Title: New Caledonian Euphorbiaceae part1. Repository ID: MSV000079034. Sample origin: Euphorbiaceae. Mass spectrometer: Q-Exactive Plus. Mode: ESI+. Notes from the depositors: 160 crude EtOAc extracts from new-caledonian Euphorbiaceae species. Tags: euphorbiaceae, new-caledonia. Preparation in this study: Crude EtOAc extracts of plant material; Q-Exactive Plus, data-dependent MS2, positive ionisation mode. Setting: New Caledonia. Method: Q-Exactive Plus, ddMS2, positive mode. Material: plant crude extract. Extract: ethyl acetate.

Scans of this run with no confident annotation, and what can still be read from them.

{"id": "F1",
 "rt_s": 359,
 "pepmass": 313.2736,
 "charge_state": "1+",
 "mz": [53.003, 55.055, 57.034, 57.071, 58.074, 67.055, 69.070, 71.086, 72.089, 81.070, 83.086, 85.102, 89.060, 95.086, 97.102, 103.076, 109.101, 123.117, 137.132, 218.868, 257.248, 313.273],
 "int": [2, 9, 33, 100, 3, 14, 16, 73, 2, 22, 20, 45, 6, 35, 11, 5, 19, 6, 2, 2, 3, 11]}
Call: By mass alone: 123.117 C9H15+, 109.101 C8H13+, 97.102 C7H13+, 95.086 C7H11+, 89.060 C4H9O2+, 85.102 C6H13+, 83.086 C6H11+, 81.070 C6H9+, 71.086 C5H11+, 69.070 C5H9+, 67.055 C5H7+. Formula: undetermined. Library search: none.

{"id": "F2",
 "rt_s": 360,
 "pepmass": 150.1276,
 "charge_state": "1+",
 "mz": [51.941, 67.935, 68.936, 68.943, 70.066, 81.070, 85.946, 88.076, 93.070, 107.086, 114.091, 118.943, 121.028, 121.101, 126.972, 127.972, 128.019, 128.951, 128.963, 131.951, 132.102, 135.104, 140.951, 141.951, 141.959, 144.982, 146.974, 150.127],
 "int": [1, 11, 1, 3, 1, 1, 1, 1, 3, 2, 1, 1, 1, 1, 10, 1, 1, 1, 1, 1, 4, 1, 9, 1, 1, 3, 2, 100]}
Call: By mass alone: 107.086 C8H11+, 93.070 C7H9+, 81.070 C6H9+, 70.066 C4H8N+. Formula: undetermined. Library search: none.

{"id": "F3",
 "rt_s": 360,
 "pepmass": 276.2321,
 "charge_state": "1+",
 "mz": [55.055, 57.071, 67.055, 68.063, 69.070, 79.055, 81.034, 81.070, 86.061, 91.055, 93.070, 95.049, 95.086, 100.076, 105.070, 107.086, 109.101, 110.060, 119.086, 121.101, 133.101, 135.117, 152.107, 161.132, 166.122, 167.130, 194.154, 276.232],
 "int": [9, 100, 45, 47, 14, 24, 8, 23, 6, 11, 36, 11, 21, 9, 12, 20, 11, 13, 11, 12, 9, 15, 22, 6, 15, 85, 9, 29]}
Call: By mass alone: 152.107 C9H14NO+, 119.086 C9H11+, 110.060 C6H8NO+, 109.101 C8H13+, 107.086 C8H11+, 105.070 C8H9+, 100.076 C5H10NO+, 95.086 C7H11+, 95.049 C6H7O+, 93.070 C7H9+, 91.055 C7H7+, 86.061 C4H8NO+, 81.070 C6H9+, 81.034 C5H5O+, 79.055 C6H7+, 69.070 C5H9+, 67.055 C5H7+. Formula: undetermined. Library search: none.

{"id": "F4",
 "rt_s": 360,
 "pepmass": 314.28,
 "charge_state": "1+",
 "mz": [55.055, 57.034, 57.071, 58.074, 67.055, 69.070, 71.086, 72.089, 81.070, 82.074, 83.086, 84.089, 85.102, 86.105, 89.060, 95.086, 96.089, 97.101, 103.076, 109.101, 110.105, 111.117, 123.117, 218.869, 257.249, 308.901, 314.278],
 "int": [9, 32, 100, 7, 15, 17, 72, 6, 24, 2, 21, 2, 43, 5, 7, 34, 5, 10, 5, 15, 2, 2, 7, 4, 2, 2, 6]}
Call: By mass alone: 123.117 C9H15+, 109.101 C8H13+, 103.076 C5H11O2+, 97.101 C7H13+, 95.086 C7H11+, 89.060 C4H9O2+, 85.102 C6H13+, 83.086 C6H11+, 81.070 C6H9+, 71.086 C5H11+, 69.070 C5H9+, 67.055 C5H7+. Formula: undetermined. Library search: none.

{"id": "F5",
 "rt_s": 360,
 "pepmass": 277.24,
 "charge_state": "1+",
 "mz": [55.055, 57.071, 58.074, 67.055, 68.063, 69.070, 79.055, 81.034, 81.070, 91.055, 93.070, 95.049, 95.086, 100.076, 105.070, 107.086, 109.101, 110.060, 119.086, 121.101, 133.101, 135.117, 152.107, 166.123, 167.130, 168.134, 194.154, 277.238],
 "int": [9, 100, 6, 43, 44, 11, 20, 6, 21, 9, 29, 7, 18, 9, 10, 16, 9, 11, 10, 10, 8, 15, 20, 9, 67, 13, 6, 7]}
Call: By mass alone: 69.070 C5H9+, 67.055 C5H7+. Formula: undetermined. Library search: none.

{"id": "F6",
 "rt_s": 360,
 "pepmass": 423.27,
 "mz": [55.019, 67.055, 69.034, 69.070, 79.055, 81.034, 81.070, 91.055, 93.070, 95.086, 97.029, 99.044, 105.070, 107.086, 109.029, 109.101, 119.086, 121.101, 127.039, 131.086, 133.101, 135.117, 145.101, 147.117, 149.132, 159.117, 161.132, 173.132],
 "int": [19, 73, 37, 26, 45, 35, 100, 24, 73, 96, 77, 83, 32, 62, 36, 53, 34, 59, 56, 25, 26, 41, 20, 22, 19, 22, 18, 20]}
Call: By mass alone: 173.132 C13H17+, 161.132 C12H17+, 159.117 C12H15+, 149.132 C11H17+, 147.117 C11H15+, 131.086 C10H11+, 127.039 C6H7O3+, 119.086 C9H11+, 109.101 C8H13+, 109.029 C6H5O2+, 107.086 C8H11+, 105.070 C8H9+, 99.044 C5H7O2+, 97.029 C5H5O2+, 95.086 C7H11+, 93.070 C7H9+, 91.055 C7H7+, 81.070 C6H9+, 81.034 C5H5O+, 79.055 C6H7+, 69.070 C5H9+, 67.055 C5H7+. Formula: undetermined. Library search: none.

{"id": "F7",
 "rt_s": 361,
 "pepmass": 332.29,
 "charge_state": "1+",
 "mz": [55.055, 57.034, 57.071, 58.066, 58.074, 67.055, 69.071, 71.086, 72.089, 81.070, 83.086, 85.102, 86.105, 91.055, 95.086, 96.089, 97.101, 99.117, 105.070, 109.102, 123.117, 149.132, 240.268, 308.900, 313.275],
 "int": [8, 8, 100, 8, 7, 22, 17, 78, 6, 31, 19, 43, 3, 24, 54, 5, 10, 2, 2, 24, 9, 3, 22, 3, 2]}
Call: By mass alone: 123.117 C9H15+, 109.102 C8H13+, 97.101 C7H13+, 95.086 C7H11+, 91.055 C7H7+, 85.102 C6H13+, 83.086 C6H11+, 81.070 C6H9+, 71.086 C5H11+, 67.055 C5H7+, 58.066 C3H8N+, 57.034 C3H5O+, 55.055 C4H7+. Formula: undetermined. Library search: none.

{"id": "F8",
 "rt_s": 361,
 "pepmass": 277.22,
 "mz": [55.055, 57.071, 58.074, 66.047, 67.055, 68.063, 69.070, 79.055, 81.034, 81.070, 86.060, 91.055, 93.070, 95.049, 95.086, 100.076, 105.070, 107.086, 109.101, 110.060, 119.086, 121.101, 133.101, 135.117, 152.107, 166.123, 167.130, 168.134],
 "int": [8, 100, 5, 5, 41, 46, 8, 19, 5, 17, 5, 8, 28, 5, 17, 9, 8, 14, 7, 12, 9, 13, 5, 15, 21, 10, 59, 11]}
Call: By mass alone: 69.070 C5H9+, 67.055 C5H7+. Formula: undetermined. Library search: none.
